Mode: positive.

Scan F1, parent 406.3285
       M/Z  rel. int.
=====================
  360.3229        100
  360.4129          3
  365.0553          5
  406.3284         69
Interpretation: Ranked ion formulas (unconfirmed): C20H44N3O5+ (69% of fragment height). Precursor loses CH2O2 to 360.3229. Observed at 2489 s.

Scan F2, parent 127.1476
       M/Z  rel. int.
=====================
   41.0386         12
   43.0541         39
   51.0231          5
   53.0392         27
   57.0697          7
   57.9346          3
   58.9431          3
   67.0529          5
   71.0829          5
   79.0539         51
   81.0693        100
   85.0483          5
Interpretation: Composition C9H19+; not identified further. Much of the strong signal is not assigned to this ion. Observed at 2490 s.

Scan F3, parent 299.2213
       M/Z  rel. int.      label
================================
   43.0540         17    C3H7+
   45.0304         10
   57.0707         29    C4H9+
   57.0891          4
   71.0847        100   C5H11+
   81.0728         54
  109.0648         76   C7H9O+
  109.0927          4
  127.0660         51
  135.1111         14
  155.0517         12
  155.0709         48 C8H11O3+
  173.0790         28
  226.8978         10
Interpretation: Tentative composition C17H31O4+. This spectrum alone may not be enough to confirm it. Observed at 2499 s.

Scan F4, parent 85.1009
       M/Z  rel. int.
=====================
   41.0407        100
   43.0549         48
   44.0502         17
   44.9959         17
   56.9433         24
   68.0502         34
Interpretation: Tentative composition C6H13+. Much of the strong signal is not assigned to this ion. Observed at 2499 s.

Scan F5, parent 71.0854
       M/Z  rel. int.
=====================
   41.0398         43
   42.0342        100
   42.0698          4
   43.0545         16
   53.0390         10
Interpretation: Composition C5H11+; not identified further. This scan alone may not settle the call. Much of the strong signal is not assigned to this ion. Observed at 2521 s.

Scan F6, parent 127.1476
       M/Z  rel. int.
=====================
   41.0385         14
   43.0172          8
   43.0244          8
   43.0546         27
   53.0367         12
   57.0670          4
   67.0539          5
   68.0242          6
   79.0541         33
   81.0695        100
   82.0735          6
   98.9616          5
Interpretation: Tentative composition C9H19+. This spectrum alone may not be enough to confirm it. Much of the strong signal is not assigned to this ion. Observed at 2522 s.

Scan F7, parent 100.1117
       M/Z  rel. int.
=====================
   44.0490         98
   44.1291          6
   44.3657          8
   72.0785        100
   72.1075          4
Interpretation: Composition C6H14N+; not identified further. This scan alone may not settle the call. Much of the strong signal is not assigned to this ion. Observed at 2525 s.

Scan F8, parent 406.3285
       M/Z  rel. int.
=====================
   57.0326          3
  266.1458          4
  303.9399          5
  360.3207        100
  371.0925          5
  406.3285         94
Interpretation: Ranked ion formulas (unconfirmed): C20H44N3O5+ (58% of fragment height). Observed at 2527 s.

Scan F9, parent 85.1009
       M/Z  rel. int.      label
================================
   41.0383        100    C3H5+
   41.0792          3
   41.1191          8
   41.3784          5
   43.0551         81    C3H7+
Interpretation: Composition C6H13+; not identified further. Observed at 2535 s.

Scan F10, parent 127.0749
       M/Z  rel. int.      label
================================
   43.0173          6   C2H3O+
   43.0284          9
   43.0540         18    C3H7+
   53.0389          7    C4H5+
   55.0543          7    C4H7+
   57.9348         15
   65.0396          5    C5H5+
   67.0532          6    C5H7+
   79.0537         14    C6H7+
   81.0699        100    C6H9+
  127.0749          6 C7H11O2+ (precursor)
Interpretation: C7H11O2+; most likely C7H10O2 as [M+H]+. No structure assigned. Observed at 2541 s.

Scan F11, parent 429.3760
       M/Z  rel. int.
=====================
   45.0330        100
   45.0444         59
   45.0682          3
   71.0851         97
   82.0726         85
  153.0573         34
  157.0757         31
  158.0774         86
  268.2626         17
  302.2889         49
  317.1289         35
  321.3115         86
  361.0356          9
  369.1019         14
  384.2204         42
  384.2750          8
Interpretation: Low-mass fragments fit 157.0757 C10H9N2+, 71.0851 C5H11+, 45.0330 C2H5O+. Observed at 2545 s.

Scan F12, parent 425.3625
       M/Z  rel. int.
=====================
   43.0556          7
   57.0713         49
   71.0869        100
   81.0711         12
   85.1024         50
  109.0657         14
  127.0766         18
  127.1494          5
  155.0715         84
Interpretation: Tentative composition C26H49O4+. This spectrum alone may not be enough to confirm it. Observed at 2548 s.

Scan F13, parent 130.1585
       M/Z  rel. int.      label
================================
   41.0398         48
   55.0547         30    C4H7+
   57.0705        100    C4H9+
   57.9344         21
   59.9308         18
   60.9397         20
   74.0961         38  C4H12N+
  100.9519          9
  113.0685          4
  130.1566         12
Interpretation: Tentative composition C8H20N+. This spectrum alone may not be enough to confirm it. Observed at 2568 s.

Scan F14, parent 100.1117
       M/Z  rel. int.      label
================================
   41.0386         34    C3H5+
   44.0494        100   C2H6N+
   55.0545         76    C4H7+
   55.0757          8
   57.0451         34
   70.0623         13
   72.0794         14
   73.0288         48
   73.0473         10
   73.0592          3
   83.0855         39   C6H11+
Interpretation: C6H14N+; most likely C6H13N as [M+H]+. No structure assigned. Observed at 2571 s.

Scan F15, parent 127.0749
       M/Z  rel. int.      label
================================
   41.0392         11    C3H5+
   43.0184          5   C2H3O+
   43.0543         24    C3H7+
   53.0389         16    C4H5+
   55.0530          3
   57.0685          8
   57.9347         31
   65.0369          3
   79.0540         15    C6H7+
   81.0689        100    C6H9+
   85.0518          6
   98.9596          6
   99.0814          8  C6H11O+
  109.0622          6
Interpretation: C7H11O2+; most likely C7H10O2 as [M+H]+. No structure assigned. Observed at 2576 s.

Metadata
Source: Homo sapiens
Mass spectrometer: 6545 Q-TOF LC/MS
This injection: blank or medium control
Title: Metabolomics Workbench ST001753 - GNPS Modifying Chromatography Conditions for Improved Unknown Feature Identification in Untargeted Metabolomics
